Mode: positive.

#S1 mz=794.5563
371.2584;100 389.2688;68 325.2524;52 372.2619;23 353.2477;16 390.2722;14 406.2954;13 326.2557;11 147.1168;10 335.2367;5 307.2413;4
Tentatively 3,12-Diketocholanic acid, CC(CCC(=O)O)C1CCC2C3CCC4CC(=O)CCC4(C)C3CC(=O)C12C (C24H36O4, [2M+NH4]+). Likely class: Steroids and steroid derivatives. This ion alone may not settle the call. Observed at 4.8 min.
Fragment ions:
  147.1168 C11H15+
  307.2413 C23H31+
  325.2524 C23H33O+
  335.2367 C24H31O+
  353.2477 C24H33O2+
  371.2584 C24H35O3+
  389.2688 C24H37O4+
  406.2954 C24H40NO4+

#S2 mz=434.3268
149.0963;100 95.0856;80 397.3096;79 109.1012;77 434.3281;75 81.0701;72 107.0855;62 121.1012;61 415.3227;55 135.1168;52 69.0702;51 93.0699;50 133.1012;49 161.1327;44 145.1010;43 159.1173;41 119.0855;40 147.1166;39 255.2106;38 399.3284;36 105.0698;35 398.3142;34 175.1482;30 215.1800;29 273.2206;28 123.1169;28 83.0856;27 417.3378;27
Ion formula probably C26H44NO4+. Observed at 4.8 min.
Fragment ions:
  69.0702 C5H9+
  81.0701 C6H9+
  83.0856 C6H11+
  93.0699 C7H9+
  95.0856 C7H11+
  105.0698 C8H9+
  107.0855 C8H11+
  109.1012 C8H13+
  119.0855 C9H11+
  123.1169 C9H15+
  135.1168 C10H15+
  145.1010 C11H13+
  147.1166 C11H15+
  149.0963 C10H13O+
  159.1173 C12H15+
  161.1327 C12H17+
  175.1482 C13H19+
  215.1800 C16H23+
  255.2106 C19H27+
  273.2206 C19H29O+
  434.3281 C26H44NO4+ precursor

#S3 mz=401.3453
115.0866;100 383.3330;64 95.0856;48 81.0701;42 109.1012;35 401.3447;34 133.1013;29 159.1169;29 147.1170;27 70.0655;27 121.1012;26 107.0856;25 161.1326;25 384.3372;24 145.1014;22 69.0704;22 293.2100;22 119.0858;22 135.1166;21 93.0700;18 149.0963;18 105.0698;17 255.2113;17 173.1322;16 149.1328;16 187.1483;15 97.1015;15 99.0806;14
Neutral losses: H2O to 383.3330. By mass alone: 161.1326 C12H17+, 159.1169 C12H15+, 149.1328 C11H17+, 147.1170 C11H15+, 145.1014 C11H13+, 135.1166 C10H15+, 119.0858 C9H11+, 115.0866 C5H11N2O+, 109.1012 C8H13+, 107.0856 C8H11+, 105.0698 C8H9+, 97.1015 C7H13+, 95.0856 C7H11+, 93.0700 C7H9+, 81.0701 C6H9+, 70.0655 C4H8N+, 69.0704 C5H9+. Commonly read as 70.0655 (proline immonium), though other structures fit. Observed at 4.9 min.

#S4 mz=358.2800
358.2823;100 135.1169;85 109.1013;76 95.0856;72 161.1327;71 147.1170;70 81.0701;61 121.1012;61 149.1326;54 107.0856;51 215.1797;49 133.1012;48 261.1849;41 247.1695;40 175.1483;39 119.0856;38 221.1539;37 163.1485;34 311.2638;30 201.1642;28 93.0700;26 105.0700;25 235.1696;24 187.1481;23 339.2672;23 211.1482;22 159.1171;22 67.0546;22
By mass alone: 149.1326 C11H17+, 147.1170 C11H15+, 135.1169 C10H15+, 119.0856 C9H11+, 109.1013 C8H13+, 107.0856 C8H11+, 105.0700 C8H9+, 95.0856 C7H11+, 93.0700 C7H9+, 81.0701 C6H9+, 67.0546 C5H7+. Observed at 4.7 min.

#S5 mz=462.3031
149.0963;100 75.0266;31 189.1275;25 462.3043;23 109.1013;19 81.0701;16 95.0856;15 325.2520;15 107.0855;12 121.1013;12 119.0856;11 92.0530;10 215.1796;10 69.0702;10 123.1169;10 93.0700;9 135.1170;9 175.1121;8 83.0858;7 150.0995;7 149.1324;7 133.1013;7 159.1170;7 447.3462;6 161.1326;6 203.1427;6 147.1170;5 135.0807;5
Ion formula probably C27H44NO3S+. A better scan would help confirm this. Observed at 4.9 min.
Fragment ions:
  69.0702 C5H9+
  75.0266 C3H7S+
  81.0701 C6H9+
  83.0858 C6H11+
  92.0530 C3H10NS+
  93.0700 C7H9+
  95.0856 C7H11+
  107.0855 C8H11+
  109.1013 C8H13+
  119.0856 C9H11+
  123.1169 C9H15+
  135.0807 C9H11O+
  135.1170 C10H15+
  147.1170 C11H15+
  149.0963 C10H13O+
  149.1324 C11H17+
  159.1170 C12H15+
  161.1326 C12H17+
  175.1121 C12H15O+
  189.1275 C13H17O+
  203.1427 C14H19O+
  215.1796 C16H23+
  325.2520 C23H33O+
  462.3043 C27H44NO3S+ precursor

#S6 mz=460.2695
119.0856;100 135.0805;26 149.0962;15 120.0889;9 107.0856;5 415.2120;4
Ion formula probably C26H38NO6+. A better scan would help confirm this. Observed at 4.8 min.
Fragment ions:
  107.0856 C8H11+
  119.0856 C9H11+
  135.0805 C9H11O+
  149.0962 C10H13O+
  415.2120 C24H31O6+ (loss of C2H7N)

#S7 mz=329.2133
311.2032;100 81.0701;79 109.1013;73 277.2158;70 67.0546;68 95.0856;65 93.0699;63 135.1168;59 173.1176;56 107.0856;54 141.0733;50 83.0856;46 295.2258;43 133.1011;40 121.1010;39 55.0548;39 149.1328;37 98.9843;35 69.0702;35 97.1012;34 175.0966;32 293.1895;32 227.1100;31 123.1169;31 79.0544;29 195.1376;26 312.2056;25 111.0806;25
Ion formula probably C21H29O3+. A better scan would help confirm this. Observed at 4.9 min.
Fragment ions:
  55.0548 C4H7+
  67.0546 C5H7+
  69.0702 C5H9+
  79.0544 C6H7+
  81.0701 C6H9+
  83.0856 C6H11+
  93.0699 C7H9+
  95.0856 C7H11+
  97.1012 C7H13+
  107.0856 C8H11+
  109.1013 C8H13+
  111.0806 C7H11O+
  123.1169 C9H15+
  135.1168 C10H15+
  149.1328 C11H17+
  173.1176 C9H17O3+
  195.1376 C12H19O2+
  293.1895 C21H25O+ (loss of 2 H2O)
  311.2032 C21H27O2+ (loss of H2O)

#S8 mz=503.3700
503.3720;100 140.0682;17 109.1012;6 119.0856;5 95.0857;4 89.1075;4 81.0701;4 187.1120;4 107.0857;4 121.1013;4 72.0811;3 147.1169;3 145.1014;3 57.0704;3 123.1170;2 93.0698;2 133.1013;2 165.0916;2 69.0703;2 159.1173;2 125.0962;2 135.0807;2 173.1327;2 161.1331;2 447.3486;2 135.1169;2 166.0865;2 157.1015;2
Ion formula probably C31H51O5+. A better scan would help confirm this. Observed at 4.8 min.
Fragment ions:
  57.0704 C4H9+
  69.0703 C5H9+
  81.0701 C6H9+
  93.0698 C7H9+
  95.0857 C7H11+
  107.0857 C8H11+
  109.1012 C8H13+
  119.0856 C9H11+
  123.1170 C9H15+
  125.0962 C8H13O+
  135.0807 C9H11O+
  135.1169 C10H15+
  145.1014 C11H13+
  147.1169 C11H15+
  157.1015 C12H13+
  159.1173 C12H15+
  161.1331 C12H17+
  165.0916 C10H13O2+
  173.1327 C13H17+
  187.1120 C13H15O+
  447.3486 C28H47O4+ (loss of C3H4O)
  503.3720 C31H51O5+ precursor

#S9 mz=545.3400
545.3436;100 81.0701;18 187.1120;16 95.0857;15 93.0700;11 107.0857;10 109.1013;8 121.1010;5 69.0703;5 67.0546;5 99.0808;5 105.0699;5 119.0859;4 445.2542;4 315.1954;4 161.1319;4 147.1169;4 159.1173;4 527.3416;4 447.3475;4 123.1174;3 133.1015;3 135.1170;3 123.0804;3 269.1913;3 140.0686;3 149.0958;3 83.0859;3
By mass alone: 159.1173 C12H15+, 147.1169 C11H15+, 135.1170 C10H15+, 123.1174 C9H15+, 119.0859 C9H11+, 109.1013 C8H13+, 107.0857 C8H11+, 105.0699 C8H9+, 95.0857 C7H11+, 93.0700 C7H9+, 83.0859 C6H11+, 81.0701 C6H9+, 69.0703 C5H9+, 67.0546 C5H7+. Candidate ion formulas, none certain: C31H49N2O4S+ 0.16. Observed at 4.9 min.

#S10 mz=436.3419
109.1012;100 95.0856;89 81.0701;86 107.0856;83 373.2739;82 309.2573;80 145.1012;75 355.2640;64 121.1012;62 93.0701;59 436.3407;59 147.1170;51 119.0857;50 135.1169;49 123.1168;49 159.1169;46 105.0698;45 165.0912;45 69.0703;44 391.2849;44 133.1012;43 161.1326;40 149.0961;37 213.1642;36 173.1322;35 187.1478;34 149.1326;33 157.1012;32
Ion formula C26H46NO4+; adduct and structure open. A better scan would help confirm this. Observed at 4.8 min.
Fragment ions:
  69.0703 C5H9+
  81.0701 C6H9+
  93.0701 C7H9+
  95.0856 C7H11+
  105.0698 C8H9+
  107.0856 C8H11+
  109.1012 C8H13+
  119.0857 C9H11+
  123.1168 C9H15+
  135.1169 C10H15+
  145.1012 C11H13+
  147.1170 C11H15+
  149.0961 C10H13O+
  149.1326 C11H17+
  157.1012 C12H13+
  159.1169 C12H15+
  161.1326 C12H17+
  165.0912 C10H13O2+
  173.1322 C13H17+
  187.1478 C14H19+
  213.1642 C16H21+
  309.2573 C23H33+
  355.2640 C24H35O2+ (loss of C2H11NO2)
  373.2739 C24H37O3+ (loss of C2H9NO)
  391.2849 C24H39O4+ (loss of C2H7N)
  436.3407 C26H46NO4+ precursor

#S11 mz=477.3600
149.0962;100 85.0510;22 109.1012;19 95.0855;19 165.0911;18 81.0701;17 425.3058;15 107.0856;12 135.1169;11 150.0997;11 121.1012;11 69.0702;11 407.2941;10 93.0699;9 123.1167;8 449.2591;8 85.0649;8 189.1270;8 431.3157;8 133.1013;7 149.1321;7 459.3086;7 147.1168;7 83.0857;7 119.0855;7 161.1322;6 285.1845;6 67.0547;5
Ion formula probably C29H49O5+. This ion alone may not settle the call. Observed at 4.9 min.
Fragment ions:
  67.0547 C5H7+
  69.0702 C5H9+
  81.0701 C6H9+
  83.0857 C6H11+
  85.0649 C5H9O+
  93.0699 C7H9+
  95.0855 C7H11+
  107.0856 C8H11+
  109.1012 C8H13+
  119.0855 C9H11+
  123.1167 C9H15+
  135.1169 C10H15+
  147.1168 C11H15+
  149.0962 C10H13O+
  149.1321 C11H17+
  161.1322 C12H17+
  165.0911 C10H13O2+
  189.1270 C13H17O+
  407.2941 C28H39O2+ (loss of CH10O3)
  425.3058 C28H41O3+ (loss of CH8O2)
  431.3157 C27H43O4+ (loss of C2H6O)

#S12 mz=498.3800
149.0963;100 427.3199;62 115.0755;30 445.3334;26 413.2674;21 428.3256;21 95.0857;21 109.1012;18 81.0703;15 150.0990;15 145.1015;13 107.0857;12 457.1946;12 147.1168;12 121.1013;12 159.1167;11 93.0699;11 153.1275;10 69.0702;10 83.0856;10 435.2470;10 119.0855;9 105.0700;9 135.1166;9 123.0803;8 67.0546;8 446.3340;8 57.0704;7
[M+NH4]+ of C28H48O6; a weak lead is Brassinolide, CC(C)C(C)C(O)C(O)C(C)C1CCC2C3COC(=O)C4CC(O)C(O)CC4(C)C3CCC12C or something close to it. Observed at 4.7 min.
Fragment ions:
  57.0704 C4H9+
  67.0546 C5H7+
  69.0702 C5H9+
  81.0703 C6H9+
  83.0856 C6H11+
  93.0699 C7H9+
  95.0857 C7H11+
  105.0700 C8H9+
  107.0857 C8H11+
  109.1012 C8H13+
  115.0755 C6H11O2+
  119.0855 C9H11+
  123.0803 C8H11O+
  135.1166 C10H15+
  145.1015 C11H13+
  147.1168 C11H15+
  149.0963 C10H13O+
  153.1275 C10H17O+
  159.1167 C12H15+
  427.3199 C28H43O3+ (loss of H9NO3)
  445.3334 C28H45O4+ (loss of 2 H2O + NH3)
Chance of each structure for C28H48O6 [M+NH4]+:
  Brassinolide, CC(C)C(C)C(O)C(O)C(C)C1CCC2C3COC(=O)C4CC(O)C(O)CC4(C)C3CCC12C (35%)
  none of these (65%)

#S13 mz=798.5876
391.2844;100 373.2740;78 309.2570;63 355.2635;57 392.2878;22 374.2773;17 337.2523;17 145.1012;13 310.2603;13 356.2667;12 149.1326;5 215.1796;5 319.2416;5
Likely 12-Ketolithocholic acid, CC(CCC(=O)O)C1CCC2C3CCC4CC(O)CCC4(C)C3CC(=O)C12C or a close isomer (C24H38O4, [2M+NH4]+). Likely class: Steroids and steroid derivatives. This ion alone may not settle the call. Observed at 4.7 min.
Fragment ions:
  145.1012 C11H13+
  149.1326 C11H17+
  215.1796 C16H23+
  309.2570 C23H33+
  319.2416 C24H31+
  337.2523 C24H33O+
  355.2635 C24H35O2+
  373.2740 C24H37O3+
  391.2844 C24H39O4+

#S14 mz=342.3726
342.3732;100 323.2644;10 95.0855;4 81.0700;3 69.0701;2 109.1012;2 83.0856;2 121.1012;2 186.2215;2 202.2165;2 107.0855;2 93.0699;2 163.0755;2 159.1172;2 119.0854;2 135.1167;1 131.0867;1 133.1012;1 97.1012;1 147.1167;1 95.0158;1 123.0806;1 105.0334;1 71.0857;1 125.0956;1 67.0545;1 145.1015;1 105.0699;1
Ion formula probably C22H48NO+. Observed at 4.9 min.

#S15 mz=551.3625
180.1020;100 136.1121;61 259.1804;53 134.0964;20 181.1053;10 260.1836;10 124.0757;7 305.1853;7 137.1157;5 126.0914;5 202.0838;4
By mass alone: 136.1121 C9H14N+, 134.0964 C9H12N+. Observed at 4.9 min.

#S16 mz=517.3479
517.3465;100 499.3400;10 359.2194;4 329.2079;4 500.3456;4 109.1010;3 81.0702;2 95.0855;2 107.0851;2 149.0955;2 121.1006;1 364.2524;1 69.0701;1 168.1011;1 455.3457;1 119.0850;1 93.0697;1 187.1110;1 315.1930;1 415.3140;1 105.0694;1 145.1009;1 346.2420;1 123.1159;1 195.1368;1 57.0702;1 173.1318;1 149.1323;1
Ion formula probably C29H50NaO6+. A better scan would help confirm this. Observed at 4.9 min.
Fragment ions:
  57.0702 C4H9+
  69.0701 C5H9+
  81.0702 C6H9+
  93.0697 C7H9+
  95.0855 C7H11+
  105.0694 C8H9+
  107.0851 C8H11+
  109.1010 C8H13+
  119.0850 C9H11+
  123.1159 C9H15+
  145.1009 C11H13+
  149.0955 C10H13O+
  149.1323 C11H17+
  173.1318 C13H17+
  187.1110 C13H15O+
  315.1930 C18H28NaO3+
  329.2079 C19H30NaO3+
  359.2194 C20H32NaO4+
  499.3400 C29H48NaO5+ (loss of H2O)
  517.3465 C29H50NaO6+ precursor

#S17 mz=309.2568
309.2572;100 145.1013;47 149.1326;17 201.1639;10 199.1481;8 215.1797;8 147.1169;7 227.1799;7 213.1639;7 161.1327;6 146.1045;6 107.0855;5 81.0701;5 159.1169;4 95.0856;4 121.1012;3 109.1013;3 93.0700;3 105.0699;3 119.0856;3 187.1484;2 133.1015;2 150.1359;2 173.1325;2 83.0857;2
Ion formula probably C23H33+. May be an in-source fragment. Observed at 4.7 min.
Fragment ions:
  81.0701 C6H9+
  83.0857 C6H11+
  93.0700 C7H9+
  95.0856 C7H11+
  105.0699 C8H9+
  107.0855 C8H11+
  109.1013 C8H13+
  119.0856 C9H11+
  145.1013 C11H13+
  147.1169 C11H15+
  149.1326 C11H17+
  159.1169 C12H15+
  161.1327 C12H17+
  173.1325 C13H17+
  187.1484 C14H19+
  199.1481 C15H19+
  201.1639 C15H21+
  213.1639 C16H21+ (loss of C7H12)
  215.1797 C16H23+ (loss of C7H10)
  227.1799 C17H23+ (loss of C6H10)
  309.2572 C23H33+ precursor

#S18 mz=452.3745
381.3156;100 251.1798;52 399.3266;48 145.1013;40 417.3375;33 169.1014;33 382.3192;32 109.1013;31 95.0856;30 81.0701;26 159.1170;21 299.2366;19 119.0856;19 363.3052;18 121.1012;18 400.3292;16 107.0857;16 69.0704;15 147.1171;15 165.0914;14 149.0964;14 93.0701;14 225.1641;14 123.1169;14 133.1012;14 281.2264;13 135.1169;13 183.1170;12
Likely formula C27H46O4 ([M+NH4]+, ion C27H50NO4+). Likely class: Steroids and steroid derivatives. Observed at 4.9 min.
Fragment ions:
  69.0704 C5H9+
  81.0701 C6H9+
  93.0701 C7H9+
  95.0856 C7H11+
  107.0857 C8H11+
  109.1013 C8H13+
  119.0856 C9H11+
  123.1169 C9H15+
  135.1169 C10H15+
  145.1013 C11H13+
  147.1171 C11H15+
  149.0964 C10H13O+
  159.1170 C12H15+
  165.0914 C10H13O2+
  169.1014 C13H13+
  183.1170 C14H15+
  225.1641 C17H21+
  363.3052 C27H39+ (loss of H11NO4)
  381.3156 C27H41O+ (loss of H9NO3)
  399.3266 C27H43O2+ (loss of 2 H2O + NH3)
  417.3375 C27H45O3+ (loss of H2O + NH3)
Chance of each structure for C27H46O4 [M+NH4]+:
  CC(CO)CCCC(C)C1CCC2C3C(O)C=C4CC(O)CCC4(C)C3CC(O)C12C (8%)
  5-Cholestene-3beta,7alpha,12alpha,25-tetrol, CC(CCCC(C)(C)O)C1CCC2C3C(O)C=C4CC(O)CCC4(C)C3CC(O)C12C (5%)
  none of these (87%)

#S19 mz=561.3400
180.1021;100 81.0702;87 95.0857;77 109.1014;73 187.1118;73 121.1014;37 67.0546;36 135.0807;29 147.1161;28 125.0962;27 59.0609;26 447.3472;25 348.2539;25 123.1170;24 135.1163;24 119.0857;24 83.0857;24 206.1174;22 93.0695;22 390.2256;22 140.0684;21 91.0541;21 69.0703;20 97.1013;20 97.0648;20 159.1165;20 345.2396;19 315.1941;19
Ion formula probably C32H49O8+. Observed at 4.9 min.
Fragment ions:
  67.0546 C5H7+
  69.0703 C5H9+
  81.0702 C6H9+
  83.0857 C6H11+
  91.0541 C7H7+
  93.0695 C7H9+
  95.0857 C7H11+
  97.0648 C6H9O+
  97.1013 C7H13+
  109.1014 C8H13+
  119.0857 C9H11+
  123.1170 C9H15+
  125.0962 C8H13O+
  135.0807 C9H11O+
  135.1163 C10H15+
  147.1161 C11H15+
  159.1165 C12H15+
  187.1118 C13H15O+
  315.1941 C20H27O3+
  447.3472 C28H47O4+

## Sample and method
Sample origin: Rattus norvegicus
Mass spectrometer: Q Exactive
Material: feces
Project: ONR RatStudy
